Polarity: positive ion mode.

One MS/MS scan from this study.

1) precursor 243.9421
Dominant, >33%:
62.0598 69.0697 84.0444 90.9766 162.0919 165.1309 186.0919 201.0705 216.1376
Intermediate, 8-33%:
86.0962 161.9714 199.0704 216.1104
Formula: undetermined. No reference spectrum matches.
